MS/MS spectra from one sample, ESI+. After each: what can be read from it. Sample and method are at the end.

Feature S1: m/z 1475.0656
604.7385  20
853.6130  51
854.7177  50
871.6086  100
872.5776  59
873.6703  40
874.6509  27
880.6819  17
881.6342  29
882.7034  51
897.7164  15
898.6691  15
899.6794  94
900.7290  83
Tentative composition C81H152NO17P2+. The selected precursor is its M+2 isotope peak. Retention 66.7 min.

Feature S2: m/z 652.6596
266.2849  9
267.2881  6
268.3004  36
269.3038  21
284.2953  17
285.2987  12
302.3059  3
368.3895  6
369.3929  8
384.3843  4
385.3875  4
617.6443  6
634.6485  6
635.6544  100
Ion formula C42H86NO3+; adduct and structure open. Retention 66.1 min.

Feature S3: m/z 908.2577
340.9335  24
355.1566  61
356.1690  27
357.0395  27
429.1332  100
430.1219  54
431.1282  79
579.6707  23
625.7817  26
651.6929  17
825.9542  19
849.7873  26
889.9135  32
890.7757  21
Reads as siloxane background ion. A better scan would help confirm this. Confidence 0.93. Retention 66.5 min.

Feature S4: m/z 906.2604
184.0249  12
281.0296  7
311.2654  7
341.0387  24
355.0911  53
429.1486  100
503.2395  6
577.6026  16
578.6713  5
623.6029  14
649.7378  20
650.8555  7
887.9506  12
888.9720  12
Reads as siloxane background ion. A better scan would help confirm this. Confidence 0.93. Retention 66.5 min.

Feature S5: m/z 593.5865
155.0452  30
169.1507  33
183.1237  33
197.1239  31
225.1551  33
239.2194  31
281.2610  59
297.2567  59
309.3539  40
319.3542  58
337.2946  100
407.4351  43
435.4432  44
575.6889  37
Tentative composition C39H77O3+. A better scan would help confirm this. Some main peaks are unassigned, so the spectrum may be mixed. Retention 66.9 min.

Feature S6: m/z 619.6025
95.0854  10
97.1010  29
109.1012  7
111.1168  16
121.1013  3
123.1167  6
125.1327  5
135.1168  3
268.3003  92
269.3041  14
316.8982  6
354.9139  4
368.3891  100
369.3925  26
By mass alone: 125.1327 C9H17+, 123.1167 C9H15+, 111.1168 C8H15+, 109.1012 C8H13+, 97.1010 C7H13+, 95.0854 C7H11+. Retention 67.2 min.

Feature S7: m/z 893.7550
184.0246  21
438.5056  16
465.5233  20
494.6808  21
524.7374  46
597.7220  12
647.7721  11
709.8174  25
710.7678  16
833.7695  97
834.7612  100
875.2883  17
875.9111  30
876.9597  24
Ion formula C53H101N2O8+; adduct and structure open. This ion alone may not settle the call. Retention 67.0 min.

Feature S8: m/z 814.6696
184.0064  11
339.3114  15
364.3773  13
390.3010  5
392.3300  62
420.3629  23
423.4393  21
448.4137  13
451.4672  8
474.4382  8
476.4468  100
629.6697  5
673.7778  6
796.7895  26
Ion formula C47H93NO7P+; adduct and structure open. Class: Glycerophospholipids. A better scan would help confirm this. Confidence 0.95. Retention 67.3 min.
Annotated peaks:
  390.3010 C24H40NO3+
  420.3629 C30H46N+
  448.4137 C29H54NO2+
  476.4468 C31H58NO2+

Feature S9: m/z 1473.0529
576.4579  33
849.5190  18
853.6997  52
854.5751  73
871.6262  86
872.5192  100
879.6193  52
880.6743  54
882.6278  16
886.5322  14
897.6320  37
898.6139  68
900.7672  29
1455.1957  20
Tentative composition C81H152NO17P2+. A better scan would help confirm this. Some main peaks are unassigned, so the spectrum may be mixed. Retention 67.1 min.

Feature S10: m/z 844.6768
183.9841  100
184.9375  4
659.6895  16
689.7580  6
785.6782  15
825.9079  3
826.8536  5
Tentative composition C48H95NO8P+. A better scan would help confirm this. Some main peaks are unassigned, so the spectrum may be mixed. Retention 66.1 min.

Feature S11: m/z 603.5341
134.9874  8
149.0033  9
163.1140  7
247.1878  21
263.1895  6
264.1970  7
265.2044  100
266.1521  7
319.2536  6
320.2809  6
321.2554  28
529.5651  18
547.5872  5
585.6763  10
Ion formula C39H71O4+; adduct and structure open. A better scan would help confirm this. Retention 66.9 min.

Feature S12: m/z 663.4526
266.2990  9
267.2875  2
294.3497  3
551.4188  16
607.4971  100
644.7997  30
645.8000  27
Ion formula C42H64O4P+; adduct and structure open. A better scan would help confirm this. Some main peaks are unassigned, so the spectrum may be mixed. Retention 67.2 min.

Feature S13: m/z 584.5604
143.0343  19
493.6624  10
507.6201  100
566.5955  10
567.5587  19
Tentative composition C36H74NO4+. Some main peaks are unassigned, so the spectrum may be mixed. Retention 67.2 min.

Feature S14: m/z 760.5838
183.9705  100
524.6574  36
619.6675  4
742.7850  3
Tentative composition C42H83NO8P+. A better scan would help confirm this. Some main peaks are unassigned, so the spectrum may be mixed. Retention 66.4 min.

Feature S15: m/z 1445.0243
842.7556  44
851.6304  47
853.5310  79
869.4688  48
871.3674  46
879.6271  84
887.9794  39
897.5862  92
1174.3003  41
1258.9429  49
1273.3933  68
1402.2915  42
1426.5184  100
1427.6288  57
Tentative composition C77H149NNaO17P2+. This ion alone may not settle the call. Some main peaks are unassigned, so the spectrum may be mixed. Retention 67.1 min.

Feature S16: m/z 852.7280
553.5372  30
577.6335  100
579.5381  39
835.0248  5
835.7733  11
Tentative composition C51H98NO8+. A better scan would help confirm this. Retention 67.0 min.

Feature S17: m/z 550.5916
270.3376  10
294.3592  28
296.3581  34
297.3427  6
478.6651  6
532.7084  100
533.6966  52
Ion formula C37H76NO+; adduct and structure open. A better scan would help confirm this. Retention 67.0 min.

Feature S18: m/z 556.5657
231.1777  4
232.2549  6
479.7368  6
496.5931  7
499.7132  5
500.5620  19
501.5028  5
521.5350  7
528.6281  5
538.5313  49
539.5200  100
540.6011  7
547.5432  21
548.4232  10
Tentative composition C35H74NO3+. Retention 66.7 min.

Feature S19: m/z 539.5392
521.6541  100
Reads as inorganic or metal-containing ion. A better scan would help confirm this. Confidence 0.78. Retention 66.7 min.

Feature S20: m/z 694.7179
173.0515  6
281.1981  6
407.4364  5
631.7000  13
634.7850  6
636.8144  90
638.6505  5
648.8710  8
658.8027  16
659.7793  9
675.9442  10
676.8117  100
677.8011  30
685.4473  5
Reads as inorganic or metal-containing ion. Confidence 0.65. Retention 67.0 min.

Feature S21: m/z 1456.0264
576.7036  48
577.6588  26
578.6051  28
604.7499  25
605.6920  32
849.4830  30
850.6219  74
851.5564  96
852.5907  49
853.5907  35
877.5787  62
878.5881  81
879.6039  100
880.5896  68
Tentative composition C81H149O17P2+. This ion alone may not settle the call. Some main peaks are unassigned, so the spectrum may be mixed. Retention 67.1 min.

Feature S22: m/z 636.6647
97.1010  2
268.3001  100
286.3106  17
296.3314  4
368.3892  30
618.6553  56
[M+H]+ of C42H85NO2; a weak lead is N-[(2S,3R)-3-hydroxyoctadecan-2-yl]tetracosanamide, CCCCCCCCCCCCCCCCCCCCCCCC(=O)NC(C)C(O)CCCCCCCCCCCCCCC or something close to it. Confidence 0.53. Retention 67.0 min.
Chance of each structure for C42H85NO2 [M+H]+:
  N-[(2S,3R)-3-hydroxyoctadecan-2-yl]tetracosanamide, CCCCCCCCCCCCCCCCCCCCCCCC(=O)NC(C)C(O)CCCCCCCCCCCCCCC (0.53)
  N-(1-hydroxyoctadecan-2-yl)tetracosanamide, CCCCCCCCCCCCCCCCCCCCCCCC(=O)NC(CO)CCCCCCCCCCCCCCCC (0.05)
  other (0.42)
Annotated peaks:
  268.3001 C18H38N+
  286.3106 C18H40NO+
  296.3314 C20H42N+
  368.3892 C24H50NO+
  618.6553 C42H84NO+ loss of H2O

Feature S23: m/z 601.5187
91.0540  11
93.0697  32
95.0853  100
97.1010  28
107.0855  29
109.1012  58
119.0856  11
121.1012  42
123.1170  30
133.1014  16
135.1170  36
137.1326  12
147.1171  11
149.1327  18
Ion C39H69O4+, likely [M+H-H2O]+ of C39H70O5; structure open. Confidence 0.83. Retention 66.8 min.
Annotated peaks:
  91.0540 C7H7+
  93.0697 C7H9+
  95.0853 C7H11+
  97.1010 C7H13+
  107.0855 C8H11+
  109.1012 C8H13+
  119.0856 C9H11+
  121.1012 C9H13+
  123.1170 C9H15+
  133.1014 C10H13+
  135.1170 C10H15+
  137.1326 C10H17+
  147.1171 C11H15+
  149.1327 C11H17+

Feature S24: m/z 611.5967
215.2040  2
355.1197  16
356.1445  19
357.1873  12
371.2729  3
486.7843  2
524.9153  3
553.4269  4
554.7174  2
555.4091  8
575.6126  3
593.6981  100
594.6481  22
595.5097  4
Tentative composition C39H79O4+. A better scan would help confirm this. Some main peaks are unassigned, so the spectrum may be mixed. Retention 66.9 min.

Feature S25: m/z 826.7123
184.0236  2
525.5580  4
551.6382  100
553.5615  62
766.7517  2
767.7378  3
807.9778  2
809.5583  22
Ion formula C49H96NO8+; adduct and structure open. A better scan would help confirm this. Retention 66.9 min.

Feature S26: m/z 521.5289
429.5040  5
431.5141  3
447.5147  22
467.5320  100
Reads as inorganic or metal-containing ion. A better scan would help confirm this. Confidence 0.78. Retention 66.7 min.

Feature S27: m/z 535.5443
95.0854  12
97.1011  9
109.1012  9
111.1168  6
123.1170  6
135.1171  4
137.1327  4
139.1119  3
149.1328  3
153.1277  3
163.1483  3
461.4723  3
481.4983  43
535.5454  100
Reads as inorganic or metal-containing ion. A better scan would help confirm this. Confidence 0.78. Retention 67.4 min.

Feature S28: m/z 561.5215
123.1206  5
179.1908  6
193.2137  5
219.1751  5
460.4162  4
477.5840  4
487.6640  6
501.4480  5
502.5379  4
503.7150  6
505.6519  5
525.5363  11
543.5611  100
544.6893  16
Reads as inorganic or metal-containing ion. Confidence 0.65. Retention 66.8 min.

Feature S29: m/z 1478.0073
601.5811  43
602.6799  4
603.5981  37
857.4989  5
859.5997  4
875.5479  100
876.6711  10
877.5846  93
Tentative composition C81H148NaO17P2+. A better scan would help confirm this. Some main peaks are unassigned, so the spectrum may be mixed. Retention 66.8 min.

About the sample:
Species: Homo sapiens
MS platform: LTQ Orbitrap Velos
Time: 7 hours
Treatment: MERS-CoV delta4b mutant infection
Method: lipidomics, positive mode
Material: Calu-3 2B4 cells
Dataset: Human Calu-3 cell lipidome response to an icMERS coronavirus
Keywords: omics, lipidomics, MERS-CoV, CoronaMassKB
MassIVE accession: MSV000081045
